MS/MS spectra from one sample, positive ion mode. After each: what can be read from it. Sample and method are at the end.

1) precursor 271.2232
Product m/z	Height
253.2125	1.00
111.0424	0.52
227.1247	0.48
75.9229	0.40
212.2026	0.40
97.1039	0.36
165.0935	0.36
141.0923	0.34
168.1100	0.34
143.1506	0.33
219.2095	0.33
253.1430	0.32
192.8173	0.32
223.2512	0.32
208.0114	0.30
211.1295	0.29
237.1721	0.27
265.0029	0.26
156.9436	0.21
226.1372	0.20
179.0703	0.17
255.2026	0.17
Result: Best ion formula, uncertain: C16H31O3+. A better scan would help confirm this. Retention time: 353 s.

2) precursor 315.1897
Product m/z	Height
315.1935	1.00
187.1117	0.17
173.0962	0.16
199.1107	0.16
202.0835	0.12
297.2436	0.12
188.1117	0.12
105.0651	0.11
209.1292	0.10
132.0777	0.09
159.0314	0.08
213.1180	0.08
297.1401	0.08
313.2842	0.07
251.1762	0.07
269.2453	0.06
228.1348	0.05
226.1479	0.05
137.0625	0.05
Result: Best ion formula, uncertain: C20H27O3+. A better scan would help confirm this. Retention time: 343 s.

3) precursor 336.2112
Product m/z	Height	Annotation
182.0820	1.00	C9H12NO3+ (piece *NC(Cc1ccc(O)cc1)C(=O)O)
136.0755	0.27	C8H10NO+ tyrosine immonium
165.0555	0.18	C9H9O3+ (piece *C(Cc1ccc(O)cc1)C(=O)O)
290.2089	0.09
319.2089	0.04
123.0476	0.03
313.2049	0.03
155.1437	0.03
183.0620	0.03
205.0821	0.03
291.2141	0.03
183.0851	0.03
308.1651	0.03
317.1770	0.03
319.1588	0.03
293.1442	0.02
235.1338	0.02
191.0764	0.02
167.0557	0.02
199.1457	0.02
242.1460	0.02
334.1774	0.02
Result: Likely C10:0 N-Acyl Tyrosine, CCCCCCCCCC(=O)NC(Cc1ccc(O)cc1)C(=O)O (C19H29NO4, [M+H]+). Class: Carboxylic acids and derivatives. A better scan would help confirm this. Estimated probability 0.71. Retention time: 304 s.
Possible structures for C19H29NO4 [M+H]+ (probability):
- C10:0 N-Acyl Tyrosine, CCCCCCCCCC(=O)NC(Cc1ccc(O)cc1)C(=O)O (0.71)
- none of these (0.29)

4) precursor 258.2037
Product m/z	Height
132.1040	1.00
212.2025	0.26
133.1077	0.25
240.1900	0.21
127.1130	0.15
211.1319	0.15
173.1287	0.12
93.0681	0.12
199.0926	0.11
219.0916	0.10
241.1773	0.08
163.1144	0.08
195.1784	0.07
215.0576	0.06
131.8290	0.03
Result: Likely formula C14H27NO3 ([M+H]+, ion C14H28NO3+). Much of the strong signal is not assigned to this ion. Retention time: 302 s.

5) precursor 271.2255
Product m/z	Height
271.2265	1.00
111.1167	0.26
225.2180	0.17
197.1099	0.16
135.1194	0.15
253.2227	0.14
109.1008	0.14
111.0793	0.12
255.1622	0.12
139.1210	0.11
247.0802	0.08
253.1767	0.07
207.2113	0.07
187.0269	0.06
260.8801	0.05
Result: Best ion formula, uncertain: C16H31O3+. Retention time: 356 s.

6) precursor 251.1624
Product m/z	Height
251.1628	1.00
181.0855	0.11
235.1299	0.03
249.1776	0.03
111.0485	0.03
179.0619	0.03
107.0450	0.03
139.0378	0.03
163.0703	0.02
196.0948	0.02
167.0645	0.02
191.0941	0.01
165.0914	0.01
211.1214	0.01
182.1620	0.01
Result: Best ion formula, uncertain: C15H23O3+. Retention time: 378 s.

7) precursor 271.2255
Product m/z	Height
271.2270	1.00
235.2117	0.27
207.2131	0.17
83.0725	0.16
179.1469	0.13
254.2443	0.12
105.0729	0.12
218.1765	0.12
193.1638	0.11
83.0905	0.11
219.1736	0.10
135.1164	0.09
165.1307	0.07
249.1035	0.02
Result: Best ion formula, uncertain: C16H31O3+. A better scan would help confirm this. Retention time: 357 s.

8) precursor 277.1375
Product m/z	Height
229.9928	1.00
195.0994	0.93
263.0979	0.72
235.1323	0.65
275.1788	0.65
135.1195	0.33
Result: Best ion formula, uncertain: C14H22NaO4+. This ion alone may not settle the call. Retention time: 332 s.

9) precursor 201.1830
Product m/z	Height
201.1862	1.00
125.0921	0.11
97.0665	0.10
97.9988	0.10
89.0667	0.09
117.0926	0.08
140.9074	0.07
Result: Likely formula C12H24O2 ([M+H]+, ion C12H25O2+). Retention time: 377 s.

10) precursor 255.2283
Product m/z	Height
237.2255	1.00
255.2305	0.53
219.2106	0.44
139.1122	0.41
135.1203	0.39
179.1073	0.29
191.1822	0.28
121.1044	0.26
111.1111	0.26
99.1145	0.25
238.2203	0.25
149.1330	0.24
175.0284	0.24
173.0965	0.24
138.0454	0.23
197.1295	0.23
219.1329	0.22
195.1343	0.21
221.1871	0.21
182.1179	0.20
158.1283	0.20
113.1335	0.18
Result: Best ion formula, uncertain: C16H31O2+. Much of the strong signal is not assigned to this ion. Retention time: 347 s.

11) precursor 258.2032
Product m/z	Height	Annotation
132.1028	1.00	C6H14NO2+ (C8H14O lost)
258.2066	0.51	precursor
212.2018	0.14	C13H26NO+ (CH2O2 lost)
86.0992	0.11
254.9463	0.08
159.1039	0.07
89.0518	0.07
240.1874	0.06
109.0639	0.06	C7H9O+ (C7H19NO2 lost)
213.2066	0.06
213.1389	0.06
200.2096	0.05
253.7743	0.05
158.0760	0.05
195.1367	0.04	C12H19O2+ (C2H9NO lost)
195.1008	0.04
161.1360	0.04
241.2006	0.04
238.2223	0.02
Result: Likely formula C14H27NO3 ([M+H]+, ion C14H28NO3+). A better scan would help confirm this. Estimated probability 0.91. Retention time: 302 s.

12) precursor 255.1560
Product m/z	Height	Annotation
237.1507	1.00	C14H21O3+ (H2O lost)
111.0817	0.57	C7H11O+ (C7H12O3 lost)
113.0980	0.45	C7H13O+ (C7H10O3 lost)
219.1379	0.43	C14H19O2+ (2 H2O lost)
191.1439	0.28	C13H19O+ (CH2O2 + H2O lost)
164.0731	0.27
97.0659	0.20	C6H9O+ (C8H14O3 lost)
175.1483	0.20	C13H19+ (CH4O4 lost)
109.1010	0.18	C8H13+ (C6H10O4 lost)
83.0837	0.18
189.1632	0.18
123.1155	0.18	C9H15+ (C5H8O4 lost)
151.0764	0.18	C9H11O2+ (C5H12O2 lost)
155.0766	0.17
164.1452	0.16
197.1263	0.16
237.1196	0.15
181.0906	0.13
163.1475	0.12	C12H19+ (C2H4O4 lost)
117.0683	0.11
253.1370	0.09
217.1306	0.05
Result: Best ion formula, uncertain: C14H23O4+. A better scan would help confirm this. Estimated probability 0.89. Retention time: 332 s.
Possible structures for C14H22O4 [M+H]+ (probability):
- merulin A, CC1(C)CCC(=O)C2(C)OOC3CC12CCC3O (0.09)
- Merulinol A, CC1(C)CCC(=O)C2(C)OC3(O)CCC12CC3O (0.08)
- none of these (0.83)

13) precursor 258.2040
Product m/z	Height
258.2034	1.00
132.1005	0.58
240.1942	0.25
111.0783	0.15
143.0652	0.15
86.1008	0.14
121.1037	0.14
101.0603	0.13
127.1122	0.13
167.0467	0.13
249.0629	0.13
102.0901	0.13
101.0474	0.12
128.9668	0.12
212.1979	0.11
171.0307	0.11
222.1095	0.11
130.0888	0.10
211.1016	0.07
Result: Losses from the precursor: H2O to 240.1942. Tentative formulas, best first: C14H28NO3+ (39% of fragment height). If right, neutral C14H27NO3, [M+H]+. If C14H28NO3+: fragment formulas: 240.1942 C14H26NO2+, 132.1005 C6H14NO2+, 127.1122 C8H15O+, 102.0901 C5H12NO+, 101.0603 C5H9O2+. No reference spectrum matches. Retention time: 303 s.

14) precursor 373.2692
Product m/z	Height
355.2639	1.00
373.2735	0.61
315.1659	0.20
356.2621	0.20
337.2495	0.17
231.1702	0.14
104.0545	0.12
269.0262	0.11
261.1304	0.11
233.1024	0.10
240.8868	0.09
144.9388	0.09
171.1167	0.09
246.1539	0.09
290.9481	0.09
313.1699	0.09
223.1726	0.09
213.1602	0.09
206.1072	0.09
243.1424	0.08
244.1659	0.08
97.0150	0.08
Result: Best ion formula, uncertain: C24H37O3+. Retention time: 286 s.

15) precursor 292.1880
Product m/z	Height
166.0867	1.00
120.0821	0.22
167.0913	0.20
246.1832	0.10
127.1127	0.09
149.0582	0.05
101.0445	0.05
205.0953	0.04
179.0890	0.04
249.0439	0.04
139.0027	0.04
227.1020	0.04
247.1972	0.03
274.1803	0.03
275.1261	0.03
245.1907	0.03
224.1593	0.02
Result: Tentative formulas, best first: C17H26NO3+ (43% of fragment height). If right, neutral C17H25NO3, [M+H]+. If C17H26NO3+: fragments: 166.0867 C9H12NO2+, 127.1127 C8H15O+, 120.0821 C8H10N+. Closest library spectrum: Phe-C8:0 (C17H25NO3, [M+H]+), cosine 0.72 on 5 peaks; too weak to name it. Retention time: 306 s.

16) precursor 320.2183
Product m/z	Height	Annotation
166.0859	1.00	C9H12NO2+ (piece *NC(Cc1ccccc1)C(=O)O)
120.0807	0.26	C8H10N+ phenylalanine immonium
320.2209	0.24	precursor
274.2148	0.09	C18H28NO+ (CH2O2 lost)
103.0524	0.06
167.0867	0.04
87.1020	0.03
302.2244	0.03
207.1212	0.03
165.0847	0.03
168.0943	0.03
138.1324	0.02
155.1486	0.02
Result: Likely Phe-C10:0, CCCCCCCCCC(=O)NC(Cc1ccccc1)C(=O)O (C19H29NO3, [M+H]+). Estimated probability 0.75. Retention time: 346 s.
Possible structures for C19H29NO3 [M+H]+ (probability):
- Phe-C10:0, CCCCCCCCCC(=O)NC(Cc1ccccc1)C(=O)O (0.75)
- none of these (0.25)

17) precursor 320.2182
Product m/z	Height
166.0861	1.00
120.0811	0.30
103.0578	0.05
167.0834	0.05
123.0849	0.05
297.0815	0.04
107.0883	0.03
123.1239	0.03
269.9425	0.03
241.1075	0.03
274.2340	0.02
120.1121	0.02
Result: Tentative formulas, best first: C19H30NO3+ (44% of fragment height). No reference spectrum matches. Retention time: 345 s.

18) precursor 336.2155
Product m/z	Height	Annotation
182.0809	1.00	C9H12NO3+ (C10H18O lost)
336.2144	0.22	precursor
136.0745	0.11	C8H10NO+
165.0563	0.11	C9H9O3+ (C10H21NO lost)
137.0798	0.08	C5H13O4+ (C14H17N lost)
183.0829	0.07
290.2197	0.04
155.1414	0.03
202.1331	0.03
277.1812	0.03
136.0471	0.03
201.1625	0.03
193.1153	0.02
233.0677	0.02
235.1077	0.02
237.1364	0.02
201.1223	0.02
166.0613	0.02
185.1601	0.02
137.1344	0.02
Result: [M+H]+ of C19H29NO4; best candidate, uncertain: C10:0 N-Acyl Tyrosine, CCCCCCCCCC(=O)NC(Cc1ccc(O)cc1)C(=O)O. Class: Carboxylic acids and derivatives. Estimated probability 0.61. Retention time: 305 s.
Possible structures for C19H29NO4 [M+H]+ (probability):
- C10:0 N-Acyl Tyrosine, CCCCCCCCCC(=O)NC(Cc1ccc(O)cc1)C(=O)O (0.61)
- none of these (0.39)

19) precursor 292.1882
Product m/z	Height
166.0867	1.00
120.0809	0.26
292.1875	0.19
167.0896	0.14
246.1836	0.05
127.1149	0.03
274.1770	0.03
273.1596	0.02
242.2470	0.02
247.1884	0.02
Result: Tentative formulas, best first: C17H26NO3+ (49% of fragment height). If right, neutral C17H25NO3, [M+H]+. If C17H26NO3+: assigned ions: 246.1836 C16H24NO+, 166.0867 C9H12NO2+, 120.0809 C8H10N+. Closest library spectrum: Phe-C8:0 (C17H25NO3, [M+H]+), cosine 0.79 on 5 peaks; too weak to name it. Retention time: 307 s.

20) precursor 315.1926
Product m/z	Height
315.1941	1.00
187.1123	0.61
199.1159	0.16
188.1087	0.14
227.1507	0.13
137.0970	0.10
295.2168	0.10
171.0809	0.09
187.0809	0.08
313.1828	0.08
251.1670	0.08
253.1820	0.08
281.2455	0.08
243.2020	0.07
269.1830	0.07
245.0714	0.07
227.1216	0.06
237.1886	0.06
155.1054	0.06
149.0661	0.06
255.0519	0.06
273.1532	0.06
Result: Likely formula C20H26O3 ([M+H]+, ion C20H27O3+). Retention time: 341 s.

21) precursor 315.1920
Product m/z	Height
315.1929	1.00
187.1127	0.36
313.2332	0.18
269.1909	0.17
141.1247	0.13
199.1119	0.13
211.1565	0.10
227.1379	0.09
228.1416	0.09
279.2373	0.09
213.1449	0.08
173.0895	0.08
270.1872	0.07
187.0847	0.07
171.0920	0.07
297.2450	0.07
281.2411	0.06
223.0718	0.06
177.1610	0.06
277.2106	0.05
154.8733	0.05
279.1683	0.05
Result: Tentatively CC(C)c1ccc2c(c1)C(=O)CC1C(C)(C(=O)O)CCCC21C or a related isomer (C20H26O3, [M+H]+). Retention time: 343 s.

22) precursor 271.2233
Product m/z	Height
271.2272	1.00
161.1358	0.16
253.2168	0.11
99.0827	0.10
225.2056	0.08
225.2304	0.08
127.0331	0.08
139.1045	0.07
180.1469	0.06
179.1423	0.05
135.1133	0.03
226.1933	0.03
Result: Best ion formula, uncertain: C16H31O3+. A better scan would help confirm this. Retention time: 359 s.

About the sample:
MS platform: maXis
Preparation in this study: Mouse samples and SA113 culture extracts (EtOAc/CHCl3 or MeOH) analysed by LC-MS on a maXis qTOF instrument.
Strain: SA113
Extract: methanol
Run type: medium control
Data set: Staphylococcus aureus SA113 - Mice atopic dermatitis experiments
Keywords: atopic dermatitis, Staphylococcus aureus
